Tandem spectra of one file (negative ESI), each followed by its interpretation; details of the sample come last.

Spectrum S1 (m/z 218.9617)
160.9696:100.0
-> Ion formula probably C8H5Cl2O3-. Much of the strong signal is not assigned to this ion. Retention 14.6 min. CE 35.

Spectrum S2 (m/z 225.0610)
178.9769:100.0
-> Ion formula probably C7H13O8-. This scan alone may not settle the call. Much of the strong signal is not assigned to this ion. Retention 14.6 min. CE 35.

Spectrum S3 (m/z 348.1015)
207.0242:100.0[C9H7N2O2S-] 304.0504:84.2
-> Tentatively Ampicillin, CC1(C)SC2C(NC(=O)C(N)c3ccccc3)C(=O)N2C1C(=O)O or a related isomer (C16H19N3O4S, [M-H]-). This scan alone may not settle the call. Retention 14.6 min. CE 35.
Chance of each structure for C16H19N3O4S [M-H]-: Ampicillin, CC1(C)SC2C(NC(=O)C(N)c3ccccc3)C(=O)N2C1C(=O)O: 68%; Penicillin T, CC1(C)SC2C(NC(=O)Cc3ccc(N)cc3)C(=O)N2C1C(=O)O: 3%; none of these: 29%

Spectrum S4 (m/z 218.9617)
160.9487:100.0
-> Composition C8H5Cl2O3-; not identified further. This scan alone may not settle the call. Much of the strong signal is not assigned to this ion. Retention 14.6 min. CE 35.

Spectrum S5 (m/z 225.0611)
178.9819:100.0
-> Ion formula probably C7H13O8-. This scan alone may not settle the call. Much of the strong signal is not assigned to this ion. Retention 14.6 min. CE 35.

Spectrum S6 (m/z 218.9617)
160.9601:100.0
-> Composition C8H5Cl2O3-; not identified further. This scan alone may not settle the call. Much of the strong signal is not assigned to this ion. Retention 14.6 min. CE 35.

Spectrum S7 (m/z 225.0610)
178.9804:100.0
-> Ion formula probably C7H13O8-. This scan alone may not settle the call. Much of the strong signal is not assigned to this ion. Retention 14.7 min. CE 35.

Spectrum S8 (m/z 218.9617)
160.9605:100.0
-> Composition C8H5Cl2O3-; not identified further. This scan alone may not settle the call. Much of the strong signal is not assigned to this ion. Retention 14.7 min. CE 35.

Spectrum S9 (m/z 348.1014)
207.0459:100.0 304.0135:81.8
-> Tentatively Ampicillin, CC1(C)SC2C(NC(=O)C(N)c3ccccc3)C(=O)N2C1C(=O)O or a related isomer (C16H19N3O4S, [M-H]-). This scan alone may not settle the call. Retention 14.7 min. CE 35.
Chance of each structure for C16H19N3O4S [M-H]-: Ampicillin, CC1(C)SC2C(NC(=O)C(N)c3ccccc3)C(=O)N2C1C(=O)O: 68%; Penicillin T, CC1(C)SC2C(NC(=O)Cc3ccc(N)cc3)C(=O)N2C1C(=O)O: 3%; none of these: 29%

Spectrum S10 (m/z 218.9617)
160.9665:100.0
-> Ion formula probably C8H5Cl2O3-. Much of the strong signal is not assigned to this ion. Retention 14.7 min. CE 35.

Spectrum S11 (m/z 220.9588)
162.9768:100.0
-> Ion formula probably C8H5Cl2O3-. What was isolated is the M+2 isotope of that ion. Retention 14.7 min. CE 35.

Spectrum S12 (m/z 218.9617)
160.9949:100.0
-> Ion formula probably C8H5Cl2O3-. This scan alone may not settle the call. Much of the strong signal is not assigned to this ion. Retention 14.7 min. CE 35.

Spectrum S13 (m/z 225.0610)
179.0182:100.0[C5H7O7-]
-> Ion formula probably C7H13O8-. This scan alone may not settle the call. Retention 14.7 min. CE 35.

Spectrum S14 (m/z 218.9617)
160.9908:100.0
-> Composition C8H5Cl2O3-; not identified further. This scan alone may not settle the call. Much of the strong signal is not assigned to this ion. Retention 14.8 min. CE 35.

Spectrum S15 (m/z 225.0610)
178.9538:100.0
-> Ion formula probably C7H13O8-. This scan alone may not settle the call. Much of the strong signal is not assigned to this ion. Retention 14.8 min. CE 35.

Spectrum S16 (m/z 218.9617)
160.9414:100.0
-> Composition C8H5Cl2O3-; not identified further. This scan alone may not settle the call. Much of the strong signal is not assigned to this ion. Retention 14.8 min. CE 35.

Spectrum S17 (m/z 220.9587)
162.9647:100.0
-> Ion formula probably C8H5Cl2O3-. What was isolated is the M+2 isotope of that ion. Retention 14.8 min. CE 35.

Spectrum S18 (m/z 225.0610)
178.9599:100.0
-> Ion formula probably C7H13O8-. This scan alone may not settle the call. Much of the strong signal is not assigned to this ion. Retention 14.8 min. CE 35.

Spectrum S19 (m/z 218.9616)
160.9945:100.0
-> Ion formula probably C8H5Cl2O3-. This scan alone may not settle the call. Much of the strong signal is not assigned to this ion. Retention 14.8 min. CE 35.

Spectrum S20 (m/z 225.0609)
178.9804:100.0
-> Ion formula probably C7H13O8-. This scan alone may not settle the call. Much of the strong signal is not assigned to this ion. Retention 14.8 min. CE 35.

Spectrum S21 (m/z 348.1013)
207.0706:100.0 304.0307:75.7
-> Ion formula probably C16H18N3O4S-. This scan alone may not settle the call. Retention 14.8 min. CE 35.

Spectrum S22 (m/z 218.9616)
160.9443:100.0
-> Ion formula probably C8H5Cl2O3-. This scan alone may not settle the call. Much of the strong signal is not assigned to this ion. Retention 14.8 min. CE 35.

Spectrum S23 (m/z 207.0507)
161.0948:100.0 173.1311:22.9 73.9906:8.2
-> Ion formula probably C7H11O7-. This ion alone may not settle the call. Much of the strong signal is not assigned to this ion. Retention 14.8 min. CE 35.

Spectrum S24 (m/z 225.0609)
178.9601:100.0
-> Ion formula probably C7H13O8-. This scan alone may not settle the call. Much of the strong signal is not assigned to this ion. Retention 14.9 min. CE 35.

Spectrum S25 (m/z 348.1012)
207.0780:100.0[C10H11N2O3-] 304.0720:76.8
-> Tentatively Ampicillin, CC1(C)SC2C(NC(=O)C(N)c3ccccc3)C(=O)N2C1C(=O)O or a related isomer (C16H19N3O4S, [M-H]-). This scan alone may not settle the call. Retention 14.9 min. CE 35.
Chance of each structure for C16H19N3O4S [M-H]-: Ampicillin, CC1(C)SC2C(NC(=O)C(N)c3ccccc3)C(=O)N2C1C(=O)O: 54%; Penicillin T, CC1(C)SC2C(NC(=O)Cc3ccc(N)cc3)C(=O)N2C1C(=O)O: 3%; none of these: 43%

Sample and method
Listed for the study as a whole: Jatropha curcas, blank sample
Instrument: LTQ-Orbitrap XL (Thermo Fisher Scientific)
Sample: tissue: fruit; dev stage: stage 3; organism: Jatropha curcas
Title: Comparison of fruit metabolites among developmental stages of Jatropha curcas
